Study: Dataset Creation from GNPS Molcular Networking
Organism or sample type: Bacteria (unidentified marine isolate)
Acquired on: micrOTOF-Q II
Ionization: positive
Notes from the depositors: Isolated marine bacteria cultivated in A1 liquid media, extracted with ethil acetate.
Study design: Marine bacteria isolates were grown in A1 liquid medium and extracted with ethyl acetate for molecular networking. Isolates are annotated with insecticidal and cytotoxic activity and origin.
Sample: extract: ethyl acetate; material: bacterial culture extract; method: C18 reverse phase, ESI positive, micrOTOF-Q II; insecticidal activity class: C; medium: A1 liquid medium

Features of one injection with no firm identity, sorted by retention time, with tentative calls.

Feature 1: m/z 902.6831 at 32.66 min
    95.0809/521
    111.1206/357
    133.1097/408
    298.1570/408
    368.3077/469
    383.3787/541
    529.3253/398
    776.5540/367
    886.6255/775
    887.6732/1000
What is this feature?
Tentative composition C50H97NO10P+. Much of the strong signal is not assigned to this ion.

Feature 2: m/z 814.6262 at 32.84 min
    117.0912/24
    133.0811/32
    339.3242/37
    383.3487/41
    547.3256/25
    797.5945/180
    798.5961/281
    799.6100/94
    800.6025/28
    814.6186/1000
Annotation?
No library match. Formula: undetermined. Losses from the precursor: NH3 to 797.5945. Small ions: 117.0912 C6H13O2+.

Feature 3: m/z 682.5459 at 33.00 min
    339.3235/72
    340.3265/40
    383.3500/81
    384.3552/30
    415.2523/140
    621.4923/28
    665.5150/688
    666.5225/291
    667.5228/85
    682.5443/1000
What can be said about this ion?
Assigned ions: 665.5150 C36H73O10+, 621.4923 C34H69O9+, 415.2523 C18H39O10+, 339.3235 C22H43O2+. C36H76NO10+; most likely C36H72O10 as [M+NH4]+. No structure assigned.
Structure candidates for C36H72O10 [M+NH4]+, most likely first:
  CCCCCCCCC=CCCCCCCCCOCCOCCOCCOCCOCCOCCOCCOCCOCCO 0.45
  CCCCCCCCCCCCCCCCCCCC(=O)OCCOCCOCCOCCOCCOCCOCCOCCO (in silico) 0.04
  none of these 0.51

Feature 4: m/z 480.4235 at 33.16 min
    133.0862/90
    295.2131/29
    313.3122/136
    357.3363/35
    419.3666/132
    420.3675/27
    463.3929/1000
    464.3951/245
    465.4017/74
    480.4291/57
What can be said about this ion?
Tentative composition C26H58NO6+. This scan alone may not settle the call.

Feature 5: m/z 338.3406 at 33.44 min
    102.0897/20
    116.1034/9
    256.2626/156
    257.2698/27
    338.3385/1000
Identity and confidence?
Main product ions: 256.2626 C16H34NO+, 102.0897 C5H12NO+. Likely N-cyclohexylhexadecanamide, CCCCCCCCCCCCCCCC(=O)NC1CCCCC1 or a close isomer (C22H43NO, [M+H]+). Likely class: Fatty Acyls.
Structure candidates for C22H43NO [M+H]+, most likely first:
  N-cyclohexylhexadecanamide, CCCCCCCCCCCCCCCC(=O)NC1CCCCC1 0.74
  none of these 0.26

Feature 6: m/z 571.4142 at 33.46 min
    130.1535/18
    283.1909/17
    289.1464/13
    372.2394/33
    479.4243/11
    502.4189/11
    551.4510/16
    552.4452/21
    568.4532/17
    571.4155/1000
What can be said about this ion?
Tentative composition C30H60NaO8+. Another ion of the same compound would help confirm this.

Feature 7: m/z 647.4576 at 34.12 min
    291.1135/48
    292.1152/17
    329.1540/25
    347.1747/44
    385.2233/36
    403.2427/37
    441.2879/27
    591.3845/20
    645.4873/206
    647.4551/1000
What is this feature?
Tentative composition C42H64O3P+.

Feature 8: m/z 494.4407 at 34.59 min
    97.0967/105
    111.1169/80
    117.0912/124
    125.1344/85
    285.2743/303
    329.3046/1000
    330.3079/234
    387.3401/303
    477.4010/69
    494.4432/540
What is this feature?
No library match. Formula: undetermined. Small ions: 117.0912 C6H13O2+, 111.1169 C8H15+.

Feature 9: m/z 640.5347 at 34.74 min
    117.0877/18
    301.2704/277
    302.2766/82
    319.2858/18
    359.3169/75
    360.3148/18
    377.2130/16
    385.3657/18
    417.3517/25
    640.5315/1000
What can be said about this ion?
Tentative composition C34H74NO9+.

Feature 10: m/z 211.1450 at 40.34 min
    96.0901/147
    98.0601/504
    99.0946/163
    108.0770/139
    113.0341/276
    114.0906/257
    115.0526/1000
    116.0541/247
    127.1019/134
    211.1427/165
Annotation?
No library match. Candidate ion formulas, none certain: C11H19N2O2+ 0.29.

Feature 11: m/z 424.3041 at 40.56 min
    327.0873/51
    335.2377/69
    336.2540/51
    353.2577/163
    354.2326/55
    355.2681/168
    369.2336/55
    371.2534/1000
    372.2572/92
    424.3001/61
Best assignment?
Tentative composition C24H42NO5+. The call may need more than this one scan. Much of the strong signal is not assigned to this ion.
